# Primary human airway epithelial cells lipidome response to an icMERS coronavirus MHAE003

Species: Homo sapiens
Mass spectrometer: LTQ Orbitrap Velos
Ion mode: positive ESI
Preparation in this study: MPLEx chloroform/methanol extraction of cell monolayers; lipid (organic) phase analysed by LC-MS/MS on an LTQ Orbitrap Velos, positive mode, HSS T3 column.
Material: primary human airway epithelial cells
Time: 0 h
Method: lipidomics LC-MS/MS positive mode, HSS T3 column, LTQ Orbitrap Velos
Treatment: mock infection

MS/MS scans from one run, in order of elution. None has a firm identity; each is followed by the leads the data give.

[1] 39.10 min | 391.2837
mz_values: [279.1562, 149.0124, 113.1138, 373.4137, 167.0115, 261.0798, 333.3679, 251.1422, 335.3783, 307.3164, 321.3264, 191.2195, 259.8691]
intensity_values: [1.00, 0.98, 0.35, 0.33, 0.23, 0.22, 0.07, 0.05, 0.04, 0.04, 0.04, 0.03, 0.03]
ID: Ion formula probably C24H39O4+. Some main peaks are unassigned, so the spectrum may be mixed.

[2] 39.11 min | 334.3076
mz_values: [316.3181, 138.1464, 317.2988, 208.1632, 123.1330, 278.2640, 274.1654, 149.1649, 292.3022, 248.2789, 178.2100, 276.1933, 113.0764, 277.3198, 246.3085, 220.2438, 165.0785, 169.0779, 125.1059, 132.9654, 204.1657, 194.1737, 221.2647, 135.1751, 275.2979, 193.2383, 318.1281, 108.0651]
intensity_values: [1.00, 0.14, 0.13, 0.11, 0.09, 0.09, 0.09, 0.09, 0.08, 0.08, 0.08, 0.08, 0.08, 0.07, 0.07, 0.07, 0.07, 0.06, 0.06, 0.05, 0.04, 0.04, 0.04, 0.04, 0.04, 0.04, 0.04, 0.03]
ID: Ion formula probably C22H40NO+. This scan alone may not settle the call. Some main peaks are unassigned, so the spectrum may be mixed.

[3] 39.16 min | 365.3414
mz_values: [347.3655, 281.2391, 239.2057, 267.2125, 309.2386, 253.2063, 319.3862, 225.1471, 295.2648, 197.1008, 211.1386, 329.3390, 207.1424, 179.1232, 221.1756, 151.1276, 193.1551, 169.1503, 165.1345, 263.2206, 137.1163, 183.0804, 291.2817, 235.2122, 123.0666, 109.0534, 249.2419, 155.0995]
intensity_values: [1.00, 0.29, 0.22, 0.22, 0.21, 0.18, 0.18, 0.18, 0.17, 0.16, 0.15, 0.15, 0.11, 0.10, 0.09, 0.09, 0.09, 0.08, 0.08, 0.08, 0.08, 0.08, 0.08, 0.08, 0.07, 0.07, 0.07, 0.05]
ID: Composition C24H45O2+; not identified further. This scan alone may not settle the call. Some main peaks are unassigned, so the spectrum may be mixed.

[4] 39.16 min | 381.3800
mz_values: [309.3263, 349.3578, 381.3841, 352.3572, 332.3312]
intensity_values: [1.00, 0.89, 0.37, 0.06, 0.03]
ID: Ion formula probably C24H49N2O+.
Peak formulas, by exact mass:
  381.3841 C24H49N2O+ (precursor)
  352.3572 C23H46NO+ loss of CH3N
  349.3578 C23H45N2+ loss of CH4O
  309.3263 C20H41N2+ loss of C4H8O

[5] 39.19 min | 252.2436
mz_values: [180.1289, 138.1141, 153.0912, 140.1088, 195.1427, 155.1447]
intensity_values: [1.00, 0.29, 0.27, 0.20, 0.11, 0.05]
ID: Composition C15H30N3+; not identified further. This scan alone may not settle the call. Some main peaks are unassigned, so the spectrum may be mixed.

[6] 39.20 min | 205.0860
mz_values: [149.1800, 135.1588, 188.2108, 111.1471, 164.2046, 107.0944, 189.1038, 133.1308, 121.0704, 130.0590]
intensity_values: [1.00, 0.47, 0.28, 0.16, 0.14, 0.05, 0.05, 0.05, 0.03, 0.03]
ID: Composition C12H13O3+; not identified further. This scan alone may not settle the call. Some main peaks are unassigned, so the spectrum may be mixed.

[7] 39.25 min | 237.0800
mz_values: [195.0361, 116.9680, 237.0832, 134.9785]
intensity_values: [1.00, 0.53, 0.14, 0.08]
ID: Likely calcium adduct ion: CaC8H21O3S+.

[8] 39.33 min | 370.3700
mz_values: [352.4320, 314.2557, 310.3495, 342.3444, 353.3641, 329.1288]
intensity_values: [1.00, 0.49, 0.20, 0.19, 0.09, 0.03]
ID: Ion formula probably C23H48NO2+. This scan alone may not settle the call. Some main peaks are unassigned, so the spectrum may be mixed.

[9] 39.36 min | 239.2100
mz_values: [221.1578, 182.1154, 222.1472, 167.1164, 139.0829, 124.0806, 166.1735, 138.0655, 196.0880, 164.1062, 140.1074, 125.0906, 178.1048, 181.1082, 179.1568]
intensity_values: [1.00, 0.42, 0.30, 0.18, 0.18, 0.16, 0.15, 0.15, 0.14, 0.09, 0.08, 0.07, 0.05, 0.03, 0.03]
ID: Composition C14H27N2O+; not identified further. This scan alone may not settle the call. Some main peaks are unassigned, so the spectrum may be mixed.

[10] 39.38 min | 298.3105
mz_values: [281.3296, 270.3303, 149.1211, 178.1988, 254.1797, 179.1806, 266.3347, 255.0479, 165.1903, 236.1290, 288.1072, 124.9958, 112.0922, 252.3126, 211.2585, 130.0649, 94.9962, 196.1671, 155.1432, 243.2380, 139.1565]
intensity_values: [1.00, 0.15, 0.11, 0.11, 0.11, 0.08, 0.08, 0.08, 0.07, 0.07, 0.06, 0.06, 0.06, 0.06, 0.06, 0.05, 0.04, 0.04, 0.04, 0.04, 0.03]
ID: Ion formula probably C19H40NO+. Some main peaks are unassigned, so the spectrum may be mixed.

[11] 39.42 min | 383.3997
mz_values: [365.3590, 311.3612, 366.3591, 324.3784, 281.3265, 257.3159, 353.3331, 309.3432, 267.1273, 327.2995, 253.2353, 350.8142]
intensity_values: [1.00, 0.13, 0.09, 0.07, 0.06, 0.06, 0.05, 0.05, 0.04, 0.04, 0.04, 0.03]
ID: Composition C24H51N2O+; not identified further. This scan alone may not settle the call. Some main peaks are unassigned, so the spectrum may be mixed.

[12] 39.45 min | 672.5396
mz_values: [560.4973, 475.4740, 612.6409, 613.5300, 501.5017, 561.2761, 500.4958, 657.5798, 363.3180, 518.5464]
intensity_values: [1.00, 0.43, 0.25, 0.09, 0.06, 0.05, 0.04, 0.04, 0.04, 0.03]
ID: Reads as inorganic or metal-containing ion. This scan alone may not settle the call.

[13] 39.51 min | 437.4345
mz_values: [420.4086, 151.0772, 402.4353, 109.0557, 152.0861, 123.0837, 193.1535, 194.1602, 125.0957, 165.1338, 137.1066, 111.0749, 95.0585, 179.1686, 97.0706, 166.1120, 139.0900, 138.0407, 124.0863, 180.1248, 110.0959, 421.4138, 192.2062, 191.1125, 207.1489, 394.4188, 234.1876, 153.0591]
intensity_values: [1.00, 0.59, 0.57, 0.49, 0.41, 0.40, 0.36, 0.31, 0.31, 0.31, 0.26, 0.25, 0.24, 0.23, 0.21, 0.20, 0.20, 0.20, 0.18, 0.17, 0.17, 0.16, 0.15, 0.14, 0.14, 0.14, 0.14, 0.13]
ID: Ion formula probably C29H57O2+. This scan alone may not settle the call. Some main peaks are unassigned, so the spectrum may be mixed.

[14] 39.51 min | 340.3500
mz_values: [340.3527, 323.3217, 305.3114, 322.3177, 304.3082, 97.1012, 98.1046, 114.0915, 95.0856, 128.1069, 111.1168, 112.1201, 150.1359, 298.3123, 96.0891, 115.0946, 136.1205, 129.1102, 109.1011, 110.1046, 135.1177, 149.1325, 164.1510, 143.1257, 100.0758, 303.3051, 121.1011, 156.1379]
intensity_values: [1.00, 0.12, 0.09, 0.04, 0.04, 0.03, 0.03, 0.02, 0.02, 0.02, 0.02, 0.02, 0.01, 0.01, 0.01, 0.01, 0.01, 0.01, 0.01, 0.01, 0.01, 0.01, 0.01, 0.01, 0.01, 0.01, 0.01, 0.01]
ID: Low-mass fragments fit 135.1177 C10H15+, 121.1011 C9H13+, 111.1168 C8H15+, 109.1011 C8H13+, 97.1012 C7H13+, 95.0856 C7H11+.

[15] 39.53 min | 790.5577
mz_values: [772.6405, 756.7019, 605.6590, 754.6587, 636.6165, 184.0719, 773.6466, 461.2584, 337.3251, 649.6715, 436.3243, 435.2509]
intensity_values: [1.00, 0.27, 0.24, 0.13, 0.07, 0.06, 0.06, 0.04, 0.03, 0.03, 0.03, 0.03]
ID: Ion formula probably C42H81NO10P+. Some main peaks are unassigned, so the spectrum may be mixed.
